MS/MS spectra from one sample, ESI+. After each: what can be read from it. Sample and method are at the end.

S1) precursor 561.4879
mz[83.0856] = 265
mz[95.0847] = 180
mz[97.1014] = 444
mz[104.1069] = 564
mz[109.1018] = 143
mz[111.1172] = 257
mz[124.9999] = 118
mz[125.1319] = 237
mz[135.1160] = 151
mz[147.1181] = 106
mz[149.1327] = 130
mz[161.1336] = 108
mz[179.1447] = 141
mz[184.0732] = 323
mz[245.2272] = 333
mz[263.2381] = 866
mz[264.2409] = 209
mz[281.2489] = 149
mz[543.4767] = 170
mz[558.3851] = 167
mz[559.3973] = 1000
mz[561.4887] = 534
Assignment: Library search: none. Formula: undetermined. Precursor loses H2O to 543.4767. Small ions: 149.1327 C11H17+, 111.1172 C8H15+, 104.1069 C5H14NO+, 97.1014 C7H13+, 83.0856 C6H11+. Often a marker: 104.1069 (choline); isomers are possible. Eluted at 10.1 min.

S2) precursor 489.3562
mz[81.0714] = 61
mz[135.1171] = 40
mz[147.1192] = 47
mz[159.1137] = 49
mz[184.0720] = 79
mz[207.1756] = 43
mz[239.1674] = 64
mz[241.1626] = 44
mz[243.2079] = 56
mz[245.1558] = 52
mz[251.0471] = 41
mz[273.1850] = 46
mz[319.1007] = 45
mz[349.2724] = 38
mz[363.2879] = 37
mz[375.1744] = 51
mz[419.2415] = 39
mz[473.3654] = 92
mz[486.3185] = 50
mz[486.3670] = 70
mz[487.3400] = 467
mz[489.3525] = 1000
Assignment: Tentative composition C28H50NaO5+. This scan alone may not settle the call. Eluted at 10.1 min.

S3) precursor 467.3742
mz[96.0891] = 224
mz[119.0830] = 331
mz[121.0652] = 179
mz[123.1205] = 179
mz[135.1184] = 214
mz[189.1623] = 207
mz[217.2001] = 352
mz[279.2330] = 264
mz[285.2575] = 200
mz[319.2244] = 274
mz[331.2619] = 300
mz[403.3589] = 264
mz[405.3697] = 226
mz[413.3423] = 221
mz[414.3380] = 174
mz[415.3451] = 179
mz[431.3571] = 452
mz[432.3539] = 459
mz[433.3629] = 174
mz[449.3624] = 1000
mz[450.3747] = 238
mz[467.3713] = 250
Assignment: Tentative composition C28H51O5+. This scan alone may not settle the call. Eluted at 10.1 min.

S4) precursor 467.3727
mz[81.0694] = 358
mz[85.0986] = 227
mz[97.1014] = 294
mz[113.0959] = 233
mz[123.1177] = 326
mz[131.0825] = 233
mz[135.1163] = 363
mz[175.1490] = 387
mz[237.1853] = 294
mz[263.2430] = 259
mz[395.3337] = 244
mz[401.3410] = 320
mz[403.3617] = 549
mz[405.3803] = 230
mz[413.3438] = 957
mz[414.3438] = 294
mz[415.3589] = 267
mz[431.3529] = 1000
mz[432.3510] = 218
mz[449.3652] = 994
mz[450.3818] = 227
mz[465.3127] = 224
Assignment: Tentative composition C28H51O5+. Eluted at 10.1 min.

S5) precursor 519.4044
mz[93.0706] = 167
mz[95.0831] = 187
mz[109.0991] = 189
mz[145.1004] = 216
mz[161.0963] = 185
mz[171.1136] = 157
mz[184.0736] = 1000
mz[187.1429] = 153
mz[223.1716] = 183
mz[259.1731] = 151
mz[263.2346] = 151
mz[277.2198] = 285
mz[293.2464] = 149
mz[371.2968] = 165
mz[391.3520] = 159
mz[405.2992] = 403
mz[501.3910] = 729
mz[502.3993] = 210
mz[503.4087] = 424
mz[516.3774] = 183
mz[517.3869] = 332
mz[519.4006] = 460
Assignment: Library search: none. Formula: undetermined. Eluted at 10.1 min.

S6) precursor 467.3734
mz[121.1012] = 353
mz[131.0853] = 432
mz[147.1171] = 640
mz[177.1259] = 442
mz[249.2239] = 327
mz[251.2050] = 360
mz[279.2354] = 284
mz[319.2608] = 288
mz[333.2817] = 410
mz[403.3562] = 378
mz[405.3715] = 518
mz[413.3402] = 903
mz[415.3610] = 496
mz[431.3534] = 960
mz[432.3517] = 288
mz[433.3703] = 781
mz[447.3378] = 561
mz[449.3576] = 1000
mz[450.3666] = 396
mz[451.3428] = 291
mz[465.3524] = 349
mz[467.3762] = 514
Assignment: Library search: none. Formula: undetermined. Precursor loses CH2O2 + H2O to 403.3562. Small ions: 147.1171 C11H15+, 131.0853 C10H11+, 121.1012 C9H13+. Eluted at 10.1 min.

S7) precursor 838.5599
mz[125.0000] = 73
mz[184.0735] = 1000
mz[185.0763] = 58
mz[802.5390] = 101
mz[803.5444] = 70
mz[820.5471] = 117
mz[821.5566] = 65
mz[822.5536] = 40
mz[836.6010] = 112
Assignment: C46H81NO10P+; most likely C46H80NO10P as [M+H]+. No structure assigned. Estimated probability 0.91. Eluted at 10.1 min.
Peak formulas, by exact mass: 125.0000 C2H6O4P+; 184.0735 C5H15NO4P+; 802.5390 C46H77NO8P+ loss of 2 H2O; 820.5471 C46H79NO9P+ loss of H2O

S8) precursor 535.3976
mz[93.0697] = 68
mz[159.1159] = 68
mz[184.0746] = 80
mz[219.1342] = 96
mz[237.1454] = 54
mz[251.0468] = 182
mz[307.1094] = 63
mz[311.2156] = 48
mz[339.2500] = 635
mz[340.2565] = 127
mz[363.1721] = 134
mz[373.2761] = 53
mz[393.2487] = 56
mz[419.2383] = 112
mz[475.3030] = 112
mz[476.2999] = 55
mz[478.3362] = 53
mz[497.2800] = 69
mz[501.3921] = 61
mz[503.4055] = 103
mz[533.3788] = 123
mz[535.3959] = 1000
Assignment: Tentative composition C30H56NaO6+. This scan alone may not settle the call. Eluted at 10.2 min.

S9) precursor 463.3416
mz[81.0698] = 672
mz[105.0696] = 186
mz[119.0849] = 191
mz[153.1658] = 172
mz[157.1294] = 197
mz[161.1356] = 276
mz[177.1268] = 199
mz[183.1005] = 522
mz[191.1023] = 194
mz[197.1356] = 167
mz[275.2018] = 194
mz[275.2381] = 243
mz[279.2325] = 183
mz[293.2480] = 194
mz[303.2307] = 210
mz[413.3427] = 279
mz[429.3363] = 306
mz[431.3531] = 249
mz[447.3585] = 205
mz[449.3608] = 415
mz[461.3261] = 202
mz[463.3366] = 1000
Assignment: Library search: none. Formula: undetermined. Small ions: 105.0696 C8H9+, 81.0698 C6H9+. Eluted at 10.2 min.

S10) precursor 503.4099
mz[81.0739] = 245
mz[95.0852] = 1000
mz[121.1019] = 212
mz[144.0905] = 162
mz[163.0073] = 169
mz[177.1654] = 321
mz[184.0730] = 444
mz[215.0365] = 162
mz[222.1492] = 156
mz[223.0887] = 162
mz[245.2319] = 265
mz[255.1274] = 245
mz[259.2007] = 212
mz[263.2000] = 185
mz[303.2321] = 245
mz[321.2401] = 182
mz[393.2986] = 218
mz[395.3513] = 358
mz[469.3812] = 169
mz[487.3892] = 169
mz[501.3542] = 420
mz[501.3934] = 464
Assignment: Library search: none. Formula: undetermined. Small ions: 95.0852 C7H11+. Eluted at 10.2 min.

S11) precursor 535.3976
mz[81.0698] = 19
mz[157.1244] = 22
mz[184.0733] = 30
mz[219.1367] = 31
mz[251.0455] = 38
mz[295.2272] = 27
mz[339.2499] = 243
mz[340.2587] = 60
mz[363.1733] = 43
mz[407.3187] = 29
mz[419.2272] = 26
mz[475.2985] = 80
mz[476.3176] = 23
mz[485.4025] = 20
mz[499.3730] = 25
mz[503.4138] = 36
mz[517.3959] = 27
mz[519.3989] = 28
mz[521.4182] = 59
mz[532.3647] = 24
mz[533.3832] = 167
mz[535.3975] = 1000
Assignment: Tentative composition C30H56NaO6+. This scan alone may not settle the call. Eluted at 10.2 min.

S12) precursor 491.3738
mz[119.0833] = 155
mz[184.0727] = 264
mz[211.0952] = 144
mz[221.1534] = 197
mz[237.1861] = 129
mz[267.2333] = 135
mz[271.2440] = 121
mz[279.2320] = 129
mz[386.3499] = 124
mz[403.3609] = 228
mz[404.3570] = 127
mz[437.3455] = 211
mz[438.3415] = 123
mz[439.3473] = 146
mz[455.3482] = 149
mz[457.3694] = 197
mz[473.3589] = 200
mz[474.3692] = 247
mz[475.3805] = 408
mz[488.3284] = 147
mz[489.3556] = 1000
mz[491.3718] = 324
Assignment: Ion formula C30H51O5+; adduct and structure open. Eluted at 10.2 min.

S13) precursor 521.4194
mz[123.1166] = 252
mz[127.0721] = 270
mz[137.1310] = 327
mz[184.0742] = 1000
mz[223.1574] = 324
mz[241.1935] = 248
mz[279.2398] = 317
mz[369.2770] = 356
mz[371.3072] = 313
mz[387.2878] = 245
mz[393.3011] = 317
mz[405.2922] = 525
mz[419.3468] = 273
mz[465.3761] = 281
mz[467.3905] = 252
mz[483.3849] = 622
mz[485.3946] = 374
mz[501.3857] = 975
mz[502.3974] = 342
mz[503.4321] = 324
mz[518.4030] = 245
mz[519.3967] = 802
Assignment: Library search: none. Formula: undetermined. Small ions: 123.1166 C9H15+. Eluted at 10.2 min.

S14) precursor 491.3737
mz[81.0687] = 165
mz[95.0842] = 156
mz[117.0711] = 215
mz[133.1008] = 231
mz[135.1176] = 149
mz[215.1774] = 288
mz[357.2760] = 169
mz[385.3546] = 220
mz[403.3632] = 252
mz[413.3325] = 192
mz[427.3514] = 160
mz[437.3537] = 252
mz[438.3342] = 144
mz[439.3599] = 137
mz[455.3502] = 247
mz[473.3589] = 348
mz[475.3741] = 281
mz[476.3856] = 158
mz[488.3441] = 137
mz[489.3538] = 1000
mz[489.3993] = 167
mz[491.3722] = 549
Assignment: Tentative composition C30H51O5+. Eluted at 10.2 min.

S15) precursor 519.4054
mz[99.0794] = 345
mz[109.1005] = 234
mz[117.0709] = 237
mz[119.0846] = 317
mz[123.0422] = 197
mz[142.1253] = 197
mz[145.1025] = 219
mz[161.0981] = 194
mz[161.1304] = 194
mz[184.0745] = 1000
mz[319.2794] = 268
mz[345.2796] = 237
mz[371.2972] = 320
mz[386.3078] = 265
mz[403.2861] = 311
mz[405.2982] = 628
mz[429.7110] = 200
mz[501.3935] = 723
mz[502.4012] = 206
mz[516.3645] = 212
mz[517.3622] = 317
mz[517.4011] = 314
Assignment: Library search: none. Formula: undetermined. Eluted at 10.2 min.

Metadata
Sample origin: Homo sapiens
Acquired on: maXis 4G
Preparation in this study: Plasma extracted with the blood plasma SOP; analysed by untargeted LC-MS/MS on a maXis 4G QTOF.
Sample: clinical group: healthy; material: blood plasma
Dataset: Nobel twin study blood plasma
